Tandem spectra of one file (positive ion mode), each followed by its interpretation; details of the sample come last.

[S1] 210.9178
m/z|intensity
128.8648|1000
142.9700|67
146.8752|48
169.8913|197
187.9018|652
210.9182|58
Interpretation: Likely inorganic or metal-containing ion. Confidence 0.80. Elutes at 7.8 min.

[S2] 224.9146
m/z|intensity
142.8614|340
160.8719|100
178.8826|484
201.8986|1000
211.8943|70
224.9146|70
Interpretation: Likely inorganic or metal-containing ion. Confidence 0.80. Elutes at 6.8 min.

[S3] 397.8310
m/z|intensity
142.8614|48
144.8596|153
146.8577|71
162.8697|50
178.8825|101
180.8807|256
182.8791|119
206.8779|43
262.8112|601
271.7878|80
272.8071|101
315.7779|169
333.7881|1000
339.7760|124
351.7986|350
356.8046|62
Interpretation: Likely inorganic or metal-containing ion. Confidence 0.80. Elutes at 6.7 min.

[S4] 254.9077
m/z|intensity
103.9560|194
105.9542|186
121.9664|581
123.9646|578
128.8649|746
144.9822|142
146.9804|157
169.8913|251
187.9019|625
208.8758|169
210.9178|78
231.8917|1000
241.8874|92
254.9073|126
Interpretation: Likely inorganic or metal-containing ion. Confidence 0.80. Elutes at 7.7 min.

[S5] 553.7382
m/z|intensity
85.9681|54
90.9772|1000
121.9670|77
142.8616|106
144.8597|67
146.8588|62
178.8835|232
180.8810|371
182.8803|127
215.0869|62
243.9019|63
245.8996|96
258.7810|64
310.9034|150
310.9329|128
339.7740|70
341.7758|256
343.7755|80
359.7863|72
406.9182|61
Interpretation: Likely inorganic or metal-containing ion. Confidence 0.80. Elutes at 7.5 min.

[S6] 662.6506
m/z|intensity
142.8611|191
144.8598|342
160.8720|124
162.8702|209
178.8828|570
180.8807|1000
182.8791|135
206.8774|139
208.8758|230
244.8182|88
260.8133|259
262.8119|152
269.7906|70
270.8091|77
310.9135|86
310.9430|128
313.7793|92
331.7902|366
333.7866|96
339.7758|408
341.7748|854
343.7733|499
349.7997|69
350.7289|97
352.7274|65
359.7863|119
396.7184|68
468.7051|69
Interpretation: Likely inorganic or metal-containing ion. Confidence 0.80. Elutes at 6.7 min.

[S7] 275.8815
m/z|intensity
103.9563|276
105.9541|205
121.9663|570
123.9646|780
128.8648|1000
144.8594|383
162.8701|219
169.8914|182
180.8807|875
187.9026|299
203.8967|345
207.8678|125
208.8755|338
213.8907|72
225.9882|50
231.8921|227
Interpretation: Likely inorganic or metal-containing ion. Confidence 0.80. Elutes at 7.6 min.

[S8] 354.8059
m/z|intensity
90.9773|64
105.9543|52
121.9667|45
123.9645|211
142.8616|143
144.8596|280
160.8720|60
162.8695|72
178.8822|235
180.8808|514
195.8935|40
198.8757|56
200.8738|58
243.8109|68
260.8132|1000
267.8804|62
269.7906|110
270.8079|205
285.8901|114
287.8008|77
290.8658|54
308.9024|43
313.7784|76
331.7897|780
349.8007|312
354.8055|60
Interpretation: Likely inorganic or metal-containing ion. Confidence 0.80. Elutes at 6.9 min.

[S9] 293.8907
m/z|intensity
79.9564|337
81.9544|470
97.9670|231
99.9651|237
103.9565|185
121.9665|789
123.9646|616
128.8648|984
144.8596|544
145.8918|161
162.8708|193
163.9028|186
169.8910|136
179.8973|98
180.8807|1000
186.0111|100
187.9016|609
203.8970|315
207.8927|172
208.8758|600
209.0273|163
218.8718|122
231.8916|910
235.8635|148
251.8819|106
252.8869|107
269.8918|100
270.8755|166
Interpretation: Likely inorganic or metal-containing ion. Confidence 0.80. Elutes at 6.9 min.

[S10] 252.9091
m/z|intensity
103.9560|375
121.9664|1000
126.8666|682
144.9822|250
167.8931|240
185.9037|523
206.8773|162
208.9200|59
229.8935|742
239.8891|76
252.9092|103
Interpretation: Likely inorganic or metal-containing ion. Confidence 0.80. Elutes at 8.3 min.

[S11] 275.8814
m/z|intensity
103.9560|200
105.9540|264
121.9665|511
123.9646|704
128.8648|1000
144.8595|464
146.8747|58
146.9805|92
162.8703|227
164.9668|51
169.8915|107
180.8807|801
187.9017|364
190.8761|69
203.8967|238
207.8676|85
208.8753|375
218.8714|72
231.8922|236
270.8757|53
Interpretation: Likely inorganic or metal-containing ion. Confidence 0.80. Elutes at 6.9 min.

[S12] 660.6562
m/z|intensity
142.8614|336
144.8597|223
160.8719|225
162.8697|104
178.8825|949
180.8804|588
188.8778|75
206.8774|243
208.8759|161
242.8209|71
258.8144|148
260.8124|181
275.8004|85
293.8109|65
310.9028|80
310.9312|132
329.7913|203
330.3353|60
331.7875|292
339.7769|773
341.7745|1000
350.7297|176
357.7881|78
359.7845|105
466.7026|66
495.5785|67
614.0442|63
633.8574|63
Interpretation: Likely inorganic or metal-containing ion. Confidence 0.80. Elutes at 6.8 min.

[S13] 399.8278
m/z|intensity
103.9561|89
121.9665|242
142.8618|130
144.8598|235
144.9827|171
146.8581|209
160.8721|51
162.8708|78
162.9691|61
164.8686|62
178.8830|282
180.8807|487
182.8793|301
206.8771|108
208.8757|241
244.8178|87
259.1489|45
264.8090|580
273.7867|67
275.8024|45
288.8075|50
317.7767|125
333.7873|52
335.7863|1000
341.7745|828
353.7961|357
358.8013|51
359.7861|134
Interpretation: Likely inorganic or metal-containing ion. Confidence 0.65. Elutes at 7.2 min.

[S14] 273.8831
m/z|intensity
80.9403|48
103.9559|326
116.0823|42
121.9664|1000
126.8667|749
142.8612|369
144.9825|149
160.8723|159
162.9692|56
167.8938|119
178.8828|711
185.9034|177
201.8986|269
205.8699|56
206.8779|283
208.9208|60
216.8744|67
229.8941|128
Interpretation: Likely inorganic or metal-containing ion. Confidence 0.80. Elutes at 7.7 min.

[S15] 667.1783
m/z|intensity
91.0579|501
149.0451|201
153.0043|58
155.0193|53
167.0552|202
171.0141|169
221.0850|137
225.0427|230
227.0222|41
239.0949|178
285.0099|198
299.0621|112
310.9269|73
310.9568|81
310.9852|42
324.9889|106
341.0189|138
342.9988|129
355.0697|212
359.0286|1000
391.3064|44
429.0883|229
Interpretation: Likely siloxane background ion. Confidence 0.95. Elutes at 8.3 min.

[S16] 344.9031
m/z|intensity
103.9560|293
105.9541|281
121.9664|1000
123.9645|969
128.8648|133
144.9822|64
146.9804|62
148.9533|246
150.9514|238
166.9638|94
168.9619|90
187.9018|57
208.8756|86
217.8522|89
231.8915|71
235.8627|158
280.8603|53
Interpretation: Likely inorganic or metal-containing ion. Confidence 0.80. Elutes at 6.8 min.

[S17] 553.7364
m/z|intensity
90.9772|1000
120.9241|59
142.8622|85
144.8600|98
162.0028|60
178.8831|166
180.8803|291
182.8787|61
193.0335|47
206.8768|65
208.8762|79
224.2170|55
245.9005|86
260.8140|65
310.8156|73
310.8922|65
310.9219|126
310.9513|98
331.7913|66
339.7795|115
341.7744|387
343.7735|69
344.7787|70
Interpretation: Likely inorganic or metal-containing ion. Confidence 0.80. Elutes at 6.9 min.

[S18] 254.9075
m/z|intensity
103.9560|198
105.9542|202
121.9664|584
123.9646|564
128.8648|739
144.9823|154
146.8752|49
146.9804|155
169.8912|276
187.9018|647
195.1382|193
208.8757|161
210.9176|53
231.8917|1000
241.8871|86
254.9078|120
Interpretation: Likely inorganic or metal-containing ion. Confidence 0.80. Elutes at 7.2 min.

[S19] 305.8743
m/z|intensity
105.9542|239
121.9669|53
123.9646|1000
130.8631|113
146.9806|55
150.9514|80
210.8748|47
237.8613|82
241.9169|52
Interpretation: Likely inorganic or metal-containing ion. Confidence 0.80. Elutes at 6.9 min.

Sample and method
Instrument: Q Exactive
Sample: run type: standard; material: domoic acid standard
Title: 01212021 Chelomics-versus-native-metabolomics benchmarking data
Keywords: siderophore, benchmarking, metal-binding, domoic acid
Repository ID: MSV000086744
